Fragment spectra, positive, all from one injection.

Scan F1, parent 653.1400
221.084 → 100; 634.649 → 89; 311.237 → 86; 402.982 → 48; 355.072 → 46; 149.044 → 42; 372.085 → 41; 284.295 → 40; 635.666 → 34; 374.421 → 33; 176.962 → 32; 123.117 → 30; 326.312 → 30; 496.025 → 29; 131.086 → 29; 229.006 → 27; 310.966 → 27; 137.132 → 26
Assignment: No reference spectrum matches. No formula scored well. Small ions: 137.132 C10H17+, 131.086 C10H11+, 123.117 C9H15+. RT 61.4 min.

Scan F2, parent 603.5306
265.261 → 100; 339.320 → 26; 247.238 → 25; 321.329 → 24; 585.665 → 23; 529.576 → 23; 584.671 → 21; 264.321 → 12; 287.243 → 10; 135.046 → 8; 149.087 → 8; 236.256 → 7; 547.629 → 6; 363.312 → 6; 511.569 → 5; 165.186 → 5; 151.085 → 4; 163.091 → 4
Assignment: Ion formula C39H71O4+; adduct and structure open. This scan alone may not settle the call. Much of the strong signal is not assigned to this ion. RT 61.8 min.

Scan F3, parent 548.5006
107.049 → 100 C7H7O+; 149.059 → 75 C9H9O2+; 163.111 → 14 C11H15O+; 167.070 → 11 C9H11O3+; 548.497 → 5 C35H66NO3+ (precursor); 219.174 → 4 C15H23O+; 205.123 → 4; 121.064 → 3
Assignment: Likely Irganox 1076, CCCCCCCCCCCCCCCCCCOC(=O)CCc1cc(C(C)(C)C)c(O)c(C(C)(C)C)c1 or a close isomer (C35H62O3, [M+NH4]+). Class: Fatty Acyls. RT 62.2 min.
Possible structures for C35H62O3 [M+NH4]+ (probability): 0.82 Irganox 1076, CCCCCCCCCCCCCCCCCCOC(=O)CCc1cc(C(C)(C)C)c(O)c(C(C)(C)C)c1; 0.18 something else

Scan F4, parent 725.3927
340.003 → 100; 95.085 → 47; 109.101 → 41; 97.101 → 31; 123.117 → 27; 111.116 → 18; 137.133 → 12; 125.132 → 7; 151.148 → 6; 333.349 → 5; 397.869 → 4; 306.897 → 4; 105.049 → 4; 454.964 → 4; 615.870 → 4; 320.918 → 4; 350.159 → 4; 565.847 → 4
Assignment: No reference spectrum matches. No formula scored well. Small ions: 151.148 C11H19+, 137.133 C10H17+, 125.132 C9H17+, 123.117 C9H15+, 111.116 C8H15+, 109.101 C8H13+, 97.101 C7H13+, 95.085 C7H11+. RT 62.3 min.

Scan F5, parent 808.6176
392.306 → 100; 417.350 → 51; 446.357 → 29; 667.622 → 19; 790.685 → 16; 749.583 → 11 C45H82O6P+ loss of C2H5NO; 363.301 → 6 C20H44O3P+; 294.307 → 5; 420.330 → 3; 418.317 → 3; 421.329 → 3; 540.381 → 2
Assignment: Ion formula probably C47H87NO7P+. This scan alone may not settle the call. RT 62.3 min.

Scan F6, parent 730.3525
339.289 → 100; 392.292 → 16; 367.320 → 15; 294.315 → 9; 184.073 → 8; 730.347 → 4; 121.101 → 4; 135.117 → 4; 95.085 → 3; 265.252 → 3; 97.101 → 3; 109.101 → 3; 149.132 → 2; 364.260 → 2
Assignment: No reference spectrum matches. Ranked ion formulas (unconfirmed): C35H57NO13P+ 0.26. RT 62.4 min.

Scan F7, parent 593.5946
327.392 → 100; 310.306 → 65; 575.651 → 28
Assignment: Ion C38H77N2O2+, likely [M+H]+ of C38H76N2O2; structure open. RT 62.8 min.

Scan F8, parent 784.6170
446.400 → 100 C29H52NO2+; 390.344 → 29; 339.359 → 16; 766.720 → 15; 418.378 → 14 C28H50O2+•; 395.414 → 9; 364.349 → 7; 643.718 → 5; 421.452 → 4; 367.399 → 3; 392.364 → 3; 724.635 → 2; 725.639 → 2
Assignment: [M+H]+ of PE O-40:3, C45H86NO7P. This scan alone may not settle the call. RT 63.0 min.

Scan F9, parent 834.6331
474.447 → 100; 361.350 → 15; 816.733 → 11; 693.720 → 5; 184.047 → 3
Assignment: Ion formula probably C49H89NO7P+. This scan alone may not settle the call. RT 63.3 min.

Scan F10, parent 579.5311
579.534 → 100 C37H71O4+ (precursor); 95.085 → 61 C7H11+; 109.101 → 43 C8H13+; 123.117 → 26 C9H15+; 97.101 → 24 C7H13+; 239.237 → 16 C16H31O+; 137.132 → 13 C10H17+; 111.117 → 11 C8H15+; 267.268 → 10 C18H35O+; 151.148 → 6 C11H19+; 125.132 → 4 C9H17+; 221.226 → 4 C16H29+; 165.164 → 4 C12H21+; 249.258 → 3 C18H33+; 96.089 → 2; 110.104 → 2; 240.240 → 2; 124.120 → 2
Assignment: Ion formula probably C37H71O4+. RT 63.4 min.

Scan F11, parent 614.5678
264.268 → 100 C18H34N+; 292.299 → 10 C20H38N+; 551.595 → 6; 357.068 → 5; 313.273 → 3; 359.061 → 3; 341.306 → 3; 221.086 → 2; 392.387 → 2; 287.001 → 2
Assignment: Ion formula C37H76NO5+; adduct and structure open. This scan alone may not settle the call. RT 63.4 min.

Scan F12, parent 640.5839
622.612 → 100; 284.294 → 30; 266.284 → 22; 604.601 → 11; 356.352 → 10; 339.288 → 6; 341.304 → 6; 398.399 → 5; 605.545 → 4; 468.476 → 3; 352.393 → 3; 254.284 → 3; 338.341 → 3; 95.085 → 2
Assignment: Ion formula C39H78NO5+; adduct and structure open. RT 63.5 min.

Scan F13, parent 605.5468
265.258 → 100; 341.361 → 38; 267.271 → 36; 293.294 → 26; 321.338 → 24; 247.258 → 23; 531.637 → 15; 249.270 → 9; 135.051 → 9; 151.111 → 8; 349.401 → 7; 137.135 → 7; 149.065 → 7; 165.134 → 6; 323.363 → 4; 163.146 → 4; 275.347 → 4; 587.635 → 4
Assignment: Ion formula probably C39H73O4+. RT 63.5 min.

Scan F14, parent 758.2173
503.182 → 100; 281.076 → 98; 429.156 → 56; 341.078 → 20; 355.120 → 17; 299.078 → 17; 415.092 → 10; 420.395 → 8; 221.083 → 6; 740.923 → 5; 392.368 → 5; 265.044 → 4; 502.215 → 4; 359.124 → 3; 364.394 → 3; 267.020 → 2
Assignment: Likely siloxane background ion. This scan alone may not settle the call. RT 63.8 min.

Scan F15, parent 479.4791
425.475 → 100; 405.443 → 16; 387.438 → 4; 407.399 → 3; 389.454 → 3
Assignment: Ion formula probably C32H63O2+. This scan alone may not settle the call. RT 63.8 min.

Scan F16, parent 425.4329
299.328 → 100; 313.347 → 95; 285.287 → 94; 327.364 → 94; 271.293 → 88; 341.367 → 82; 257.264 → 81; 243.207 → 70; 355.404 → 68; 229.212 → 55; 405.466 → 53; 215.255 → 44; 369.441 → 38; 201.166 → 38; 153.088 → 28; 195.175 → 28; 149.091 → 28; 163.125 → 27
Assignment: Ion formula probably C28H57O2+. Much of the strong signal is not assigned to this ion. RT 63.9 min.

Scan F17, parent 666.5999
648.626 → 100; 311.294 → 86 C20H39O2+; 341.305 → 45 C21H41O3+; 365.304 → 38 C23H41O3+; 282.279 → 36 C18H36NO+; 264.269 → 25 C18H34N+; 666.604 → 18 C41H80NO5+ (precursor); 631.561 → 15; 554.334 → 15; 95.085 → 14 C7H11+; 498.277 → 13; 497.273 → 11; 309.280 → 9; 266.282 → 8; 283.262 → 8 C18H35O2+; 630.622 → 8; 109.101 → 8 C8H13+; 384.379 → 8
Assignment: Ion formula C41H80NO5+; adduct and structure open. Class: Glycerolipids. RT 64.0 min.

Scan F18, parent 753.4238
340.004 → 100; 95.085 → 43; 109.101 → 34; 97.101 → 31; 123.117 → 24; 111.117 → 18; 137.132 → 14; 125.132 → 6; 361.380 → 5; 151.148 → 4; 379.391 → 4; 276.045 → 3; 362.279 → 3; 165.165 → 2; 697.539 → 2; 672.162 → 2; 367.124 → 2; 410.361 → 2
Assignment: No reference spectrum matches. No formula scored well. Small ions: 137.132 C10H17+, 125.132 C9H17+, 123.117 C9H15+, 111.117 C8H15+, 109.101 C8H13+, 97.101 C7H13+, 95.085 C7H11+. RT 64.2 min.

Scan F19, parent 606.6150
266.284 → 100 C18H36N+; 267.287 → 42; 589.611 → 36; 340.357 → 31 C22H46NO+; 588.607 → 19 C40H78NO+ loss of H2O; 341.360 → 17; 284.294 → 13 C18H38NO+; 285.298 → 6; 95.085 → 3; 97.101 → 3; 109.101 → 2
Assignment: Ion C40H80NO2+, likely [M+H]+ of C40H79NO2; structure open. RT 64.2 min.
Possible structures for C40H79NO2 [M+H]+ (probability): 0.30 N-[(E,2S,3R)-3-hydroxyoctadec-4-en-2-yl]docosanamide, CCCCCCCCCCCCCC=CC(O)C(C)NC(=O)CCCCCCCCCCCCCCCCCCCCC; 0.70 something else

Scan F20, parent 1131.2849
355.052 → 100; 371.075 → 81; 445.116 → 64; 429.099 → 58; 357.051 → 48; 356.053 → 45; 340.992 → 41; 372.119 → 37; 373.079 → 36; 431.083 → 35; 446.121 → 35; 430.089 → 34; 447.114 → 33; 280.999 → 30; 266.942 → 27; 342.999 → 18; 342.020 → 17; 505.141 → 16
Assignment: Likely siloxane background ion. This scan alone may not settle the call. RT 64.6 min.

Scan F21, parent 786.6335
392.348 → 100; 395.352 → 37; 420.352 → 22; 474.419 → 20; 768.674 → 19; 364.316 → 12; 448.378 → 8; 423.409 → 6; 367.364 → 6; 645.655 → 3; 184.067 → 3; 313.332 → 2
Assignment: Ion formula C45H89NO7P+; adduct and structure open. This scan alone may not settle the call. RT 64.9 min.

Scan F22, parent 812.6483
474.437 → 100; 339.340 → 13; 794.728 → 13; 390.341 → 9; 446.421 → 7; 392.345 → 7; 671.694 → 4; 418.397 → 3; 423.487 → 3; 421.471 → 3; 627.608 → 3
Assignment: Ion formula C47H91NO7P+; adduct and structure open. This scan alone may not settle the call. RT 65.0 min.

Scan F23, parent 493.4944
95.085 → 100 C7H11+; 109.101 → 71 C8H13+; 97.101 → 60 C7H13+; 439.450 → 59 C29H59O2+ loss of C4H6; 123.117 → 40 C9H15+; 111.117 → 33 C8H15+; 135.117 → 27 C10H15+; 149.132 → 23 C11H17+; 121.101 → 23 C9H13+; 139.112 → 21 C9H15O+; 103.075 → 20 C5H11O2+; 163.148 → 17 C12H19+; 125.096 → 17 C8H13O+; 137.132 → 16 C10H17+; 153.127 → 16 C10H17O+; 177.164 → 12 C13H21+; 107.085 → 11 C8H11+; 97.064 → 11 C6H9O+
Assignment: Ion formula probably C33H65O2+. This scan alone may not settle the call. RT 65.0 min.

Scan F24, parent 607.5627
607.565 → 100 C39H75O4+ (precursor); 95.085 → 27 C7H11+; 109.101 → 21 C8H13+; 97.101 → 15 C7H13+; 267.268 → 14 C18H35O+; 123.117 → 14 C9H15+; 111.117 → 9 C8H15+; 137.132 → 7 C10H17+; 249.257 → 4 C18H33+; 151.148 → 3 C11H19+; 125.132 → 3 C9H17+; 165.163 → 2 C12H21+; 495.265 → 1; 268.271 → 1; 179.179 → 1; 96.088 → 1; 193.195 → 1; 110.104 → 1
Assignment: Ion formula C39H75O4+; adduct and structure open. Class: Glycerolipids. RT 65.2 min.

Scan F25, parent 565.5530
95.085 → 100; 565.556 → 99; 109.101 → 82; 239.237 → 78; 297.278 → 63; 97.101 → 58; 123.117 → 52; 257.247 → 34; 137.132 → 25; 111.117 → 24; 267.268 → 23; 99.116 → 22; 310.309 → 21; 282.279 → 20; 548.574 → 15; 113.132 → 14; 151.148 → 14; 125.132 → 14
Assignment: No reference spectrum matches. Ranked ion formulas (unconfirmed): C37H73O3+ 0.72. If right, neutral C37H72O3, [M+H]+. If C37H73O3+: fragments: 297.278 C19H37O2+, 267.268 C18H35O+, 257.247 C16H33O2+, 239.237 C16H31O+, 151.148 C11H19+, 137.132 C10H17+, 125.132 C9H17+, 123.117 C9H15+, 113.132 C8H17+, 111.117 C8H15+, 109.101 C8H13+, 99.116 C7H15+, 97.101 C7H13+, 95.085 C7H11+. RT 65.2 min.

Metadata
Species: Homo sapiens
Mass spectrometer: LTQ Orbitrap Velos
Preparation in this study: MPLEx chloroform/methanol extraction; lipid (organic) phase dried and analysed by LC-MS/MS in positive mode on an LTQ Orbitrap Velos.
Sample: material: Calu-3 2B4 cells; method: lipidomics, positive mode; time: 24 hours; treatment: mock infection
Dataset: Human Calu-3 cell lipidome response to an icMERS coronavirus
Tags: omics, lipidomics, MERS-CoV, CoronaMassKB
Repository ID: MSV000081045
